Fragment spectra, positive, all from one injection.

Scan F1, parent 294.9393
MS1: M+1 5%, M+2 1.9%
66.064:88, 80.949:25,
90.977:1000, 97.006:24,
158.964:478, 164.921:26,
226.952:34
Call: Likely inorganic or metal-containing ion. tR 460 s. CE 27.5.

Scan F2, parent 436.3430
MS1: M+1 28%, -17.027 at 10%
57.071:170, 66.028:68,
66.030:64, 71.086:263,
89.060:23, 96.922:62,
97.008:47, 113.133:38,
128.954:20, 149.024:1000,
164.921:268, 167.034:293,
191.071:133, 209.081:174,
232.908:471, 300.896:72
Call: [M+NH4]+ of C26H42O4; a weak lead is Diisononyl phthalate, CC(C)CCCCCCOC(=O)c1ccccc1C(=O)OCCCCCCC(C)C or something close to it. Likely class: Benzene and substituted derivatives. tR 462 s. CE 27.5.
Peak assignments: 57.071: C4H9+ | 71.086: C5H11+ | 149.024: C8H5O3+ | 167.034: C8H7O4+ | 191.071: C11H11O3+ | 209.081: C11H13O4+
Ranked candidates for C26H42O4 [M+NH4]+: Diisononyl phthalate, CC(C)CCCCCCOC(=O)c1ccccc1C(=O)OCCCCCCC(C)C, p=0.27 | 3-O-pentadecyl 1-O-propyl benzene-1,3-dicarboxylate, CCCCCCCCCCCCCCCOC(=O)c1cccc(C(=O)OCCC)c1, p=0.03 | Dinonyl phthalate, CCCCCCCCCOC(=O)c1ccccc1C(=O)OCCCCCCCCC, p=0.03 | Octyl decyl phthalate, CCCCCCCCCCOC(=O)c1ccccc1C(=O)OCCCCCCCC, p=0.03 | other, p=0.64

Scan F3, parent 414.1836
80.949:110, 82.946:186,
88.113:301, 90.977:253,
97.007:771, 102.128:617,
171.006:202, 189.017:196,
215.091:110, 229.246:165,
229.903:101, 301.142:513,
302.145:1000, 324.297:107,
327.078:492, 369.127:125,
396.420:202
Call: Small ions: 102.128 C6H16N+, 88.113 C5H14N+. The spectrum may be mixed. tR 467 s. CE 27.5.

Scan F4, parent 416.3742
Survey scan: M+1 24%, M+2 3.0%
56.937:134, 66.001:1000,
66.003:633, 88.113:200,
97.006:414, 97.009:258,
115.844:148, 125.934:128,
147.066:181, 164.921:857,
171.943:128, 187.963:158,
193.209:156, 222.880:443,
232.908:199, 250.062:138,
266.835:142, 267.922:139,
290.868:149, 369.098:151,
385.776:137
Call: Tentative composition C24H50NO4+. Some main peaks are unassigned, so the spectrum may be mixed. tR 474 s. CE 27.5.

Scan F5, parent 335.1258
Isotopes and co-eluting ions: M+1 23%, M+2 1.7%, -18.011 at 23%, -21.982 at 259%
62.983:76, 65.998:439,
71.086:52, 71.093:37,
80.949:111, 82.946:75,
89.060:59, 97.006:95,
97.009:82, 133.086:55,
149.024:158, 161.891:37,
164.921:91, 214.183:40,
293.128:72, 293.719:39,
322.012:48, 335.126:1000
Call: The ion is C19H20NaO4+. Another ion of the same compound would help confirm this. tR 471 s. CE 27.5.

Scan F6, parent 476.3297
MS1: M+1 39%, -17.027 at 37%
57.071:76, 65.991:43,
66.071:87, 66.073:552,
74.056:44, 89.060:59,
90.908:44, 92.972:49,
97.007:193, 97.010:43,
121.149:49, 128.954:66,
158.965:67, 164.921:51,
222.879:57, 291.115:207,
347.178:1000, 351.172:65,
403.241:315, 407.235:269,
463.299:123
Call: [M+NH4]+ of C28H43O3P; best candidate, uncertain: bis(2,4-ditert-butylphenyl) hydrogen phosphite, CC(C)(C)c1ccc(OP(O)Oc2ccc(C(C)(C)C)cc2C(C)(C)C)c(C(C)(C)C)c1. Likely class: Benzene and substituted derivatives. A better scan would help confirm this. tR 472 s. CE 27.5.
Peak assignments: 57.071: C4H9+ | 291.115: C16H20O3P+ | 347.178: C20H28O3P+ | 403.241: C24H36O3P+
Ranked candidates for C28H43O3P [M+NH4]+: bis(2,4-ditert-butylphenyl) hydrogen phosphite, CC(C)(C)c1ccc(OP(O)Oc2ccc(C(C)(C)C)cc2C(C)(C)C)c(C(C)(C)C)c1, p=0.52 | other, p=0.48

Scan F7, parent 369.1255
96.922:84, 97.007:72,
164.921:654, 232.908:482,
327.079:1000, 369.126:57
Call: C21H22O4P+; most likely C21H21O4P as [M+H]+. No structure assigned. Some main peaks are unassigned, so the spectrum may be mixed. The spectrum may be mixed. tR 464 s. CE 27.5.

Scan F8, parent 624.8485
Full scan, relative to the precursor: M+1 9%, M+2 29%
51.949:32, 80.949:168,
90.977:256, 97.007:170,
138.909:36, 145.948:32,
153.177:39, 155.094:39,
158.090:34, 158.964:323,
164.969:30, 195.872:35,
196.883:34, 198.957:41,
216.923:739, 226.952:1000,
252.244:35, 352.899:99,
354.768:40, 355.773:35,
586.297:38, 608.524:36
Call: Likely inorganic or metal-containing ion. tR 472 s. CE 27.5.

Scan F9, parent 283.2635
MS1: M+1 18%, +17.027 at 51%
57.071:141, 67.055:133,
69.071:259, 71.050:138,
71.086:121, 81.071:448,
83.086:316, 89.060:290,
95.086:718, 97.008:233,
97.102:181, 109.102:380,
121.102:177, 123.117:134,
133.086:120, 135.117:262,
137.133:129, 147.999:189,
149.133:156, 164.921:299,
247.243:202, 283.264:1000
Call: C18H35O2+; most likely C18H34O2 as [M+H]+. No structure assigned. tR 467 s. CE 27.5.
Peak assignments: 57.071: C4H9+ | 67.055: C5H7+ | 69.071: C5H9+ | 71.050: C4H7O+ | 71.086: C5H11+ | 81.071: C6H9+ | 83.086: C6H11+ | 95.086: C7H11+ | 97.102: C7H13+ | 109.102: C8H13+ | 121.102: C9H13+ | 123.117: C9H15+ | 135.117: C10H15+ | 137.133: C10H17+ | 149.133: C11H17+ | 247.243: C18H31+ | 283.264: precursor

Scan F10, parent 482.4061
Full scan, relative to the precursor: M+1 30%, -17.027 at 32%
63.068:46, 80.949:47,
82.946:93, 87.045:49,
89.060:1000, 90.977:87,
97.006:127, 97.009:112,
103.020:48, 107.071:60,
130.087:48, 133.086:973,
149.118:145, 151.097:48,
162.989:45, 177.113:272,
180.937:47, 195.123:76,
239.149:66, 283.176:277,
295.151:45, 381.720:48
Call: C25H56NO7+; most likely C25H52O7 as [M+NH4]+. No structure assigned. Likely class: Organooxygen compounds. tR 469 s. CE 27.5.
Peak assignments: 87.045: C4H7O2+ | 107.071: C4H11O3+ | 149.118: C7H17O3+ | 151.097: C6H15O4+ | 195.123: C8H19O5+ | 283.176: C12H27O7+
Ranked candidates for C25H52O7 [M+NH4]+: CCCCCCCCCCCCCOCCOCCOCCOCCOCCOCCO, p=0.27 | CCCCCCCCCCCC(C)OCCOCCOCCOCCOCCOCCO (in silico), p=0.08 | other, p=0.65

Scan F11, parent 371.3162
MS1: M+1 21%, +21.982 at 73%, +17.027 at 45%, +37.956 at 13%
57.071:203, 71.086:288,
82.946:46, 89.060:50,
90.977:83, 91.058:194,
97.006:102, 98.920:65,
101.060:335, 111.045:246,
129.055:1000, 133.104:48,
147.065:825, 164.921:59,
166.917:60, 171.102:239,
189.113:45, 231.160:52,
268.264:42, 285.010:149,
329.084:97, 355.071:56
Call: [M+H]+ of C22H42O4; best candidate, uncertain: Di(2-ethylhexyl) adipate, CCCCC(CC)COC(=O)CCCCC(=O)OCC(CC)CCCC. Likely class: Fatty Acyls. tR 474 s. CE 27.5.
Peak assignments: 57.071: C4H9+ | 71.086: C5H11+ | 101.060: C5H9O2+ | 111.045: C6H7O2+ | 129.055: C6H9O3+ | 147.065: C6H11O4+ | 171.102: C9H15O3+ | 189.113: C9H17O4+ | 231.160: C12H23O4+
Ranked candidates for C22H42O4 [M+H]+: Di(2-ethylhexyl) adipate, CCCCC(CC)COC(=O)CCCCC(=O)OCC(CC)CCCC, p=0.67 | Dioctyl adipate, CCCCCCCCOC(=O)CCCCC(=O)OCCCCCCCC, p=0.08 | other, p=0.25

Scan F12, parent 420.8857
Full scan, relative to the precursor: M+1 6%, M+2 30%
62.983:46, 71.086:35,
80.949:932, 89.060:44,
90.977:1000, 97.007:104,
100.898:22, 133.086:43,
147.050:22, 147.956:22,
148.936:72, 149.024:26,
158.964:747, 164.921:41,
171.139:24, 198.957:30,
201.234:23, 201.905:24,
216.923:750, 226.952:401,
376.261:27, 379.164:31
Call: Likely inorganic or metal-containing ion. tR 463 s. CE 27.5.

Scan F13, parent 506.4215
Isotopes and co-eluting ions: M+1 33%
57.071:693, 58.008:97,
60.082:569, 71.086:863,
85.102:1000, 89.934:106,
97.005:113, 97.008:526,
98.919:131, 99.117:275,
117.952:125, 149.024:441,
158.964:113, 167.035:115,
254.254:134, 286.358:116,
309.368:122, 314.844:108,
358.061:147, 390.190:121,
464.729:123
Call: The ion is C31H56NO4+. A better scan would help confirm this. tR 468 s. CE 27.5.
Peak assignments: 57.071: C4H9+ | 71.086: C5H11+ | 85.102: C6H13+ | 99.117: C7H15+ | 149.024: C8H5O3+ | 167.035: C8H7O4+

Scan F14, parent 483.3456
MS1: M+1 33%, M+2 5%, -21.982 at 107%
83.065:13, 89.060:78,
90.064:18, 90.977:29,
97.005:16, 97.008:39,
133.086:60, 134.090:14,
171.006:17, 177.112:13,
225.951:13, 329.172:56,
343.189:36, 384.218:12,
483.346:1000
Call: [M+Na]+ of C29H48O4; a weak lead is 1-O-decyl 2-O-(9-methyldecyl) benzene-1,2-dicarboxylate, CCCCCCCCCCOC(=O)c1ccccc1C(=O)OCCCCCCCCC(C)C or something close to it. Likely class: Benzene and substituted derivatives. tR 471 s. CE 27.5.
Peak assignments: 329.172: C18H26NaO4+ | 343.189: C19H28NaO4+ | 483.346: precursor
Ranked candidates for C29H48O4 [M+Na]+: 1-O-decyl 2-O-undecyl benzene-1,2-dicarboxylate, CCCCCCCCCCCOC(=O)c1ccccc1C(=O)OCCCCCCCCCC, p=0.30 | 1-O-decyl 2-O-(9-methyldecyl) benzene-1,2-dicarboxylate, CCCCCCCCCCOC(=O)c1ccccc1C(=O)OCCCCCCCCC(C)C, p=0.17 | 2-O-(8-methylnonyl) 1-O-undecyl benzene-1,2-dicarboxylate, CCCCCCCCCCCOC(=O)c1ccccc1C(=O)OCCCCCCCC(C)C, p=0.10 | CC(C)CCCCCCCCOC(=O)c1ccccc1C(=O)OCCCCCCCC(C)C, p=0.08 | other, p=0.35

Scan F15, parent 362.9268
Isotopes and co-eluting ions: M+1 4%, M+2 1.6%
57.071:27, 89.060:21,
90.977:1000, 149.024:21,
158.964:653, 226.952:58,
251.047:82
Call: Likely salt cluster ion: C5H5O10Na6+. tR 473 s. CE 27.5.

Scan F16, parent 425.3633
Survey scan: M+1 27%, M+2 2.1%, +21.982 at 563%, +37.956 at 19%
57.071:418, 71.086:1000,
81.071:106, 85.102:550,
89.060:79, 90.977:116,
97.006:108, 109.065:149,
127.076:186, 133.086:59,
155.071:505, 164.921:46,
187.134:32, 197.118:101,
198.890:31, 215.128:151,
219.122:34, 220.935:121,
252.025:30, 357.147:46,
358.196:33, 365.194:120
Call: [M+H]+ of C26H48O4, probably DINCH, CC(C)CCCCCCOC(=O)C1CCCCC1C(=O)OCCCCCCC(C)C. Likely class: Fatty Acyls. tR 474 s. CE 27.5.
Peak assignments: 57.071: C4H9+ (piece *CC(C)C) | 71.086: C5H11+ (piece *CCC(C)C) | 81.071: C6H9+ | 85.102: C6H13+ (piece *CCCC(C)C) | 109.065: C7H9O+ | 127.076: C7H11O2+ | 155.071: C8H11O3+ | 197.118: C11H17O3+ | 215.128: C11H19O4+
Ranked candidates for C26H48O4 [M+H]+: DINCH, CC(C)CCCCCCOC(=O)C1CCCCC1C(=O)OCCCCCCC(C)C, p=0.81 | other, p=0.19

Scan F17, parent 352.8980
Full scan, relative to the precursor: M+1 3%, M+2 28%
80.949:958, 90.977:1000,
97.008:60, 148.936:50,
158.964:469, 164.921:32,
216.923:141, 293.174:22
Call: Likely inorganic or metal-containing ion. tR 460 s. CE 27.5.

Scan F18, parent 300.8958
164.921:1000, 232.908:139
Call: Likely inorganic or metal-containing ion. The spectrum may be mixed. tR 466 s. CE 27.5.

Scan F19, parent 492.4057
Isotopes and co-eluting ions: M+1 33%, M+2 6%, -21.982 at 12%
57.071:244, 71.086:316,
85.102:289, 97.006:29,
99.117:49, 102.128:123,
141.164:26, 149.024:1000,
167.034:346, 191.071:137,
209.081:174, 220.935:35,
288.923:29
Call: C30H54NO4+; most likely C30H50O4 as [M+NH4]+. No structure assigned. Likely class: Benzene and substituted derivatives. tR 470 s. CE 27.5.
Peak assignments: 57.071: C4H9+ | 71.086: C5H11+ | 85.102: C6H13+ | 99.117: C7H15+ | 149.024: C8H5O3+ | 167.034: C8H7O4+ | 191.071: C11H11O3+ | 209.081: C11H13O4+

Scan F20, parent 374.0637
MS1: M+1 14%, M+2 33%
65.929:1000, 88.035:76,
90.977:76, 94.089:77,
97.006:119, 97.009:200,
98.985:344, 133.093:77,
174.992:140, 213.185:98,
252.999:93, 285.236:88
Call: Likely inorganic or metal-containing ion. A better scan would help confirm this. tR 472 s. CE 27.5.

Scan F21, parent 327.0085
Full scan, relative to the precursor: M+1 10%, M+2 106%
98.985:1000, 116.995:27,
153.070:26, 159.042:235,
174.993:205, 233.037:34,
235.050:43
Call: Tentative composition C9H19Cl3O4P+. tR 460 s. CE 27.5.

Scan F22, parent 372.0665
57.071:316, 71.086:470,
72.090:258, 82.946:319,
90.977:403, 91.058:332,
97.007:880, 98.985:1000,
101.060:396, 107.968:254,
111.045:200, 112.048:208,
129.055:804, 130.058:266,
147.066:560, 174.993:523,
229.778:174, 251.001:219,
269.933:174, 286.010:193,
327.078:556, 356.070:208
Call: Small ions: 147.066 C6H11O4+, 129.055 C6H9O3+, 111.045 C6H7O2+, 101.060 C5H9O2+. The spectrum may be mixed. tR 461 s. CE 27.5.

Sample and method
Sample origin: Homo sapiens
Instrument: Thermo Q Exactive Orbitrap
Study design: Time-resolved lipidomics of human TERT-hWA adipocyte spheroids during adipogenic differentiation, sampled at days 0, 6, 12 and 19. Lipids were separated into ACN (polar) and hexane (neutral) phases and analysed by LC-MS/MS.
Extract: ACN phase
Treatment: adipogenic differentiation cocktail
Time: day 19
Material: Adipocyte spheroids
Strain: TERT-hWA
Method: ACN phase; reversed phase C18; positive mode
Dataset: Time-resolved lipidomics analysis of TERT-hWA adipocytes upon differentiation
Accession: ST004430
